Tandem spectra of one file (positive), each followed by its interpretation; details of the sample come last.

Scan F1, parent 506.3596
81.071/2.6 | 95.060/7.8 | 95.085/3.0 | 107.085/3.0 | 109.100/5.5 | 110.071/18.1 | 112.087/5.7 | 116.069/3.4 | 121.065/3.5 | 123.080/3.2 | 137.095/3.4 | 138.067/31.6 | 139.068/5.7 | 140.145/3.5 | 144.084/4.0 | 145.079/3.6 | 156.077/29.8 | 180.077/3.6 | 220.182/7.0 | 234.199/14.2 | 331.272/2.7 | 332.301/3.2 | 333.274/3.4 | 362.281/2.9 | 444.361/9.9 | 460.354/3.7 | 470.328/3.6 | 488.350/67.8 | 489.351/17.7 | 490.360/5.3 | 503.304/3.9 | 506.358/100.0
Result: Neutral losses: H2O to 488.350. Candidate ion formulas, none certain: C28H48N3O5+ (score 0.73, explains 60%). Top candidate: [M+H]+ of C28H47N3O5. Under C28H48N3O5+: assigned ions: 488.350 C28H46N3O4+, 460.354 C27H46N3O3+, 362.281 C21H36N3O2+, 333.274 C17H37N2O4+, 220.182 C13H22N3+, 180.077 C8H10N3O2+, 156.077 C6H10N3O2+, 138.067 C6H8N3O+, 121.065 C8H9O+, 112.087 C5H10N3+, 110.071 C5H8N3+, 107.085 C8H11+, 95.085 C7H11+, 95.060 C5H7N2+. Elutes at 5.8 min.

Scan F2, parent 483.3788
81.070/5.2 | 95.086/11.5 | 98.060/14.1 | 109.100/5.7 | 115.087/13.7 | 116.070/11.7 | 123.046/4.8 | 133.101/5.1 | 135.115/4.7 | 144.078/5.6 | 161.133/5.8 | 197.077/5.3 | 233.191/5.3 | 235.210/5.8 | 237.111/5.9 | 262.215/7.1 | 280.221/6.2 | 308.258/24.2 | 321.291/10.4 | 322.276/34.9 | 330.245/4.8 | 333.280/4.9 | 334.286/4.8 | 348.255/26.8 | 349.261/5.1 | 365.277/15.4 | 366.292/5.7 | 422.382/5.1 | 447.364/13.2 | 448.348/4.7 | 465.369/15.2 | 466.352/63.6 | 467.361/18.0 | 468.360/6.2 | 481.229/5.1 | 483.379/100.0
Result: Neutral losses: NH3 to 466.352, H2O to 465.369. Candidate ion formulas, none certain: C27H51N2O5+ (score 0.88, explains 62%). Under C27H51N2O5+: peaks explained: 466.352 C27H48NO5+, 465.369 C27H49N2O4+, 333.280 C22H37O2+, 322.276 C20H36NO2+, 321.291 C20H37N2O+, 308.258 C19H34NO2+, 233.191 C16H25O+, 161.133 C12H17+, 133.101 C10H13+, 115.087 C5H11N2O+, 98.060 C5H8NO+, 95.086 C7H11+, 81.070 C6H9+. Elutes at 5.9 min.

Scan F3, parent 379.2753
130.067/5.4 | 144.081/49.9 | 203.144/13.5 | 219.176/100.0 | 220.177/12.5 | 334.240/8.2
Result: Likely formula C25H34N2O ([M+H]+, ion C25H35N2O+). Elutes at 5.9 min.

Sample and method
Acquired on: maXis
Sample metadata: method: LC-MS/MS positive mode, maXis Q-ToF; run type: standard; material: synthetic N-acyl amide mixture from C22:2 fatty acid
Study: Synthetic mixtures of acyl amides
Keywords: acyl amides, lipid
